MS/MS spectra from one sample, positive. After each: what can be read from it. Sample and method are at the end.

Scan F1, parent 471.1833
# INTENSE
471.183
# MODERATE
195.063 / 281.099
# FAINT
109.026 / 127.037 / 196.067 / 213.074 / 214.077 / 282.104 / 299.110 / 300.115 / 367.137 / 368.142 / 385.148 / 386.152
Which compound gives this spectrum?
[M+Na]+ of C20H32O11, probably CC(O)CC(=O)OC(C)CC(=O)OC(C)CC(=O)OC(C)CC(=O)OC(C)CC(=O)O. Class: Carboxylic acids and derivatives. tR 452 s.
Structure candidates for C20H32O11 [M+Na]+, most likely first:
CC(O)CC(=O)OC(C)CC(=O)OC(C)CC(=O)OC(C)CC(=O)OC(C)CC(=O)O 0.78
other 0.22
Peaks:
471.183 C20H32NaO11+ (precursor)
367.137 C16H24NaO8+
299.110 C12H20NaO7+
281.099 C12H18NaO6+
213.074 C8H14NaO5+
195.063 C8H12NaO4+
127.037 C4H8NaO3+
109.026 C4H6NaO2+

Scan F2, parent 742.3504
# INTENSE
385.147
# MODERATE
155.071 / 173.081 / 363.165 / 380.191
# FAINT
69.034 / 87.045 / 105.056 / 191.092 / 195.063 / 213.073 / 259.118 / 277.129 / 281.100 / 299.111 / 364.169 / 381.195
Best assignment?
Best ion formula, uncertain: C32H56NO18+. Another ion of the same compound would help confirm this. tR 385 s.
Peaks:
380.191 C16H30NO9+
363.165 C16H27O9+
277.129 C12H21O7+
259.118 C12H19O6+
191.092 C8H15O5+
173.081 C8H13O4+
155.071 C8H11O3+
87.045 C4H7O2+
69.034 C4H5O+

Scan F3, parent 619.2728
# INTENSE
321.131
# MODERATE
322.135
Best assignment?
Best ion formula, uncertain: C30H44NaO12+. This scan alone may not settle the call. tR 305 s.
Peaks:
321.131 C15H22NaO6+

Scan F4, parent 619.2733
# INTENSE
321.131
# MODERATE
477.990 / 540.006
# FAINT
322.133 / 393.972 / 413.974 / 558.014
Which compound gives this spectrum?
Ion formula C30H44NaO12+; adduct and structure open. tR 336 s.

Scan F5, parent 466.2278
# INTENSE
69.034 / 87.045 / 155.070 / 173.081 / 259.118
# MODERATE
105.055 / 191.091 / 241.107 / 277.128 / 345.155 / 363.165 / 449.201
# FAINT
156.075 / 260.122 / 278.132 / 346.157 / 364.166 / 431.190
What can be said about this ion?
[M+NH4]+ of C20H32O11, probably CC(O)CC(=O)OC(C)CC(=O)OC(C)CC(=O)OC(C)CC(=O)OC(C)CC(=O)O. Class: Carboxylic acids and derivatives. tR 452 s.
Structure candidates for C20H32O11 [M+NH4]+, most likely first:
CC(O)CC(=O)OC(C)CC(=O)OC(C)CC(=O)OC(C)CC(=O)OC(C)CC(=O)O 0.71
other 0.29
Peaks:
449.201 C20H33O11+ loss of NH3
431.190 C20H31O10+ loss of H2O + NH3
363.165 C16H27O9+
345.155 C16H25O8+
277.128 C12H21O7+
259.118 C12H19O6+
241.107 C12H17O5+
191.091 C8H15O5+
173.081 C8H13O4+
155.070 C8H11O3+
105.055 C4H9O3+
87.045 C4H7O2+
69.034 C4H5O+

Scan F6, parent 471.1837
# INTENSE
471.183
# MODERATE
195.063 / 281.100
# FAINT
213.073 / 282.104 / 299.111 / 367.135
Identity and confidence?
[M+Na]+ of C20H32O11, probably CC(O)CC(=O)OC(C)CC(=O)OC(C)CC(=O)OC(C)CC(=O)OC(C)CC(=O)O. Class: Carboxylic acids and derivatives. tR 435 s.
Structure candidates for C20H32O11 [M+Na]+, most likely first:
CC(O)CC(=O)OC(C)CC(=O)OC(C)CC(=O)OC(C)CC(=O)OC(C)CC(=O)O 0.77
other 0.23
Peaks:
471.183 C20H32NaO11+ (precursor)
367.135 C16H24NaO8+
299.111 C12H20NaO7+
281.100 C12H18NaO6+
213.073 C8H14NaO5+
195.063 C8H12NaO4+

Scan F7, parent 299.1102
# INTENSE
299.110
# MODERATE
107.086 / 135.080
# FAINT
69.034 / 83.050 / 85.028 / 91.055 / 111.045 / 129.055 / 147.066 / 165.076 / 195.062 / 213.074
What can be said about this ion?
C12H20NaO7+; most likely C12H20O7 as [M+Na]+. No structure assigned. tR 266 s.
Structure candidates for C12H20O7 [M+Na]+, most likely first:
3R-[3R-(3R-Hydroxybutyryloxy)-butyryloxy)buteric acid, CC(O)CC(=O)OC(C)CC(=O)OC(C)CC(=O)O 0.49
other 0.51
Peaks:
299.110 C12H20NaO7+ (precursor)
213.074 C8H14NaO5+ loss of C4H6O2
195.062 C8H12NaO4+
165.076 C6H13O5+
147.066 C6H11O4+
135.080 C9H11O+
129.055 C6H9O3+
111.045 C6H7O2+
107.086 C8H11+
91.055 C7H7+
85.028 C4H5O2+
83.050 C5H7O+
69.034 C4H5O+

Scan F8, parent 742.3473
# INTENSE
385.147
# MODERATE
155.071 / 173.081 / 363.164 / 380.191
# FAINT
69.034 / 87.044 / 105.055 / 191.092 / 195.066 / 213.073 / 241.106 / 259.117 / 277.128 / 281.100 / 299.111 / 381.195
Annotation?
[2M+NH4]+ of C16H26O9, probably CC(O)CC(=O)OC(C)CC(=O)OC(C)CC(=O)OC(C)CC(=O)O. Class: Carboxylic acids and derivatives. Another ion of the same compound would help confirm this. tR 383 s.
Peaks:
380.191 C16H30NO9+
363.164 C16H27O9+
277.128 C12H21O7+
259.117 C12H19O6+
191.092 C8H15O5+
173.081 C8H13O4+
155.071 C8H11O3+
87.044 C4H7O2+
69.034 C4H5O+

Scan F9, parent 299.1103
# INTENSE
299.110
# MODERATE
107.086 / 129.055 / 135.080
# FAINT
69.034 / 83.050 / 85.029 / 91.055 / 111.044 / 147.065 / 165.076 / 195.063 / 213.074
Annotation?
C12H20NaO7+; most likely C12H20O7 as [M+Na]+. No structure assigned. tR 268 s.
Structure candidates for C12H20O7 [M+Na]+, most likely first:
3R-[3R-(3R-Hydroxybutyryloxy)-butyryloxy)buteric acid, CC(O)CC(=O)OC(C)CC(=O)OC(C)CC(=O)O 0.49
other 0.51
Peaks:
299.110 C12H20NaO7+ (precursor)
213.074 C8H14NaO5+ loss of C4H6O2
195.063 C8H12NaO4+
165.076 C6H13O5+
147.065 C6H11O4+
135.080 C9H11O+
129.055 C6H9O3+
111.044 C6H7O2+
107.086 C8H11+
91.055 C7H7+
85.029 C4H5O2+
83.050 C5H7O+
69.034 C4H5O+

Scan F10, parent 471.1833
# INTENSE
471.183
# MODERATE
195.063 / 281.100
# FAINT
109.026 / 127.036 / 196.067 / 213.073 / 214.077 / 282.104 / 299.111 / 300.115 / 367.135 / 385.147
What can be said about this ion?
[M+Na]+ of C20H32O11, probably CC(O)CC(=O)OC(C)CC(=O)OC(C)CC(=O)OC(C)CC(=O)OC(C)CC(=O)O. Class: Carboxylic acids and derivatives. tR 438 s.
Structure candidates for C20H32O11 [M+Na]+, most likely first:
CC(O)CC(=O)OC(C)CC(=O)OC(C)CC(=O)OC(C)CC(=O)OC(C)CC(=O)O 0.78
other 0.22
Peaks:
471.183 C20H32NaO11+ (precursor)
385.147 C16H26NaO9+ loss of C4H6O2
367.135 C16H24NaO8+
299.111 C12H20NaO7+
281.100 C12H18NaO6+
213.073 C8H14NaO5+
195.063 C8H12NaO4+
127.036 C4H8NaO3+
109.026 C4H6NaO2+

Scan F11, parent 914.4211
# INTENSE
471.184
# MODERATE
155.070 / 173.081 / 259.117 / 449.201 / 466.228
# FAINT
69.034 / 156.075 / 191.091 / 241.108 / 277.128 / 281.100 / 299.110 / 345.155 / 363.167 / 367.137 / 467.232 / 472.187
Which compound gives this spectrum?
[2M+NH4]+ of C20H32O11; best candidate, uncertain: CC(O)CC(=O)OC(C)CC(=O)OC(C)CC(=O)OC(C)CC(=O)OC(C)CC(=O)O. Class: Carboxylic acids and derivatives. Another ion of the same compound would help confirm this. tR 451 s.
Peaks:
466.228 C20H36NO11+
449.201 C20H33O11+
363.167 C16H27O9+
345.155 C16H25O8+
277.128 C12H21O7+
259.117 C12H19O6+
241.108 C12H17O5+
191.091 C8H15O5+
173.081 C8H13O4+
155.070 C8H11O3+
69.034 C4H5O+

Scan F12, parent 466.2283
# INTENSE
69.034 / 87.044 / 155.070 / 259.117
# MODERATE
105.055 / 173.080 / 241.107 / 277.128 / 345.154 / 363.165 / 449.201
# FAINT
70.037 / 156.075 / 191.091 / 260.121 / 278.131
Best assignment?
[M+NH4]+ of C20H32O11, probably CC(O)CC(=O)OC(C)CC(=O)OC(C)CC(=O)OC(C)CC(=O)OC(C)CC(=O)O. Class: Carboxylic acids and derivatives. tR 438 s.
Structure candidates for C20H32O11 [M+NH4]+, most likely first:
CC(O)CC(=O)OC(C)CC(=O)OC(C)CC(=O)OC(C)CC(=O)OC(C)CC(=O)O 0.72
other 0.28
Peaks:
449.201 C20H33O11+ loss of NH3
363.165 C16H27O9+
345.154 C16H25O8+
277.128 C12H21O7+
259.117 C12H19O6+
241.107 C12H17O5+
191.091 C8H15O5+
173.080 C8H13O4+
155.070 C8H11O3+
105.055 C4H9O3+
87.044 C4H7O2+
69.034 C4H5O+

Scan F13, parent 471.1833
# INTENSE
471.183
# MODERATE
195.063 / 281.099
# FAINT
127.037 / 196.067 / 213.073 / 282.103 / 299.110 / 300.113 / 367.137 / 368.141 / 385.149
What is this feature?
[M+Na]+ of C20H32O11, probably CC(O)CC(=O)OC(C)CC(=O)OC(C)CC(=O)OC(C)CC(=O)OC(C)CC(=O)O. Class: Carboxylic acids and derivatives. tR 453 s.
Structure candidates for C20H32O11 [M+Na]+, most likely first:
CC(O)CC(=O)OC(C)CC(=O)OC(C)CC(=O)OC(C)CC(=O)OC(C)CC(=O)O 0.78
other 0.22
Peaks:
471.183 C20H32NaO11+ (precursor)
367.137 C16H24NaO8+
299.110 C12H20NaO7+
281.099 C12H18NaO6+
213.073 C8H14NaO5+
195.063 C8H12NaO4+
127.037 C4H8NaO3+

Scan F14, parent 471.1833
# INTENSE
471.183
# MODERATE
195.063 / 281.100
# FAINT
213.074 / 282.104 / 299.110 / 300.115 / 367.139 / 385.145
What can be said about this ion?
[M+Na]+ of C20H32O11, probably CC(O)CC(=O)OC(C)CC(=O)OC(C)CC(=O)OC(C)CC(=O)OC(C)CC(=O)O. Class: Carboxylic acids and derivatives. tR 436 s.
Structure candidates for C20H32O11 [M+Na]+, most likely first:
CC(O)CC(=O)OC(C)CC(=O)OC(C)CC(=O)OC(C)CC(=O)OC(C)CC(=O)O 0.78
other 0.22
Peaks:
471.183 C20H32NaO11+ (precursor)
385.145 C16H26NaO9+ loss of C4H6O2
299.110 C12H20NaO7+
281.100 C12H18NaO6+
213.074 C8H14NaO5+
195.063 C8H12NaO4+

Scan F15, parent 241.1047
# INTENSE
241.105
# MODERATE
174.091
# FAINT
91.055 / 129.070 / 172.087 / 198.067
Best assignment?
By mass alone: 172.087 C10H10N3+, 129.070 C10H9+, 91.055 C7H7+. tR 320 s.

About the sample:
Sample origin: Burkholderia cenocepacia
Mass spectrometer: impact II
Preparation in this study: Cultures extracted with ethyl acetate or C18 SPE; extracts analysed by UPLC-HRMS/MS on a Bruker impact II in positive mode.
Strain: J2315
Extract: ethyl acetate
Medium: M9 minimal medium
Method: positive mode, impact II
Project: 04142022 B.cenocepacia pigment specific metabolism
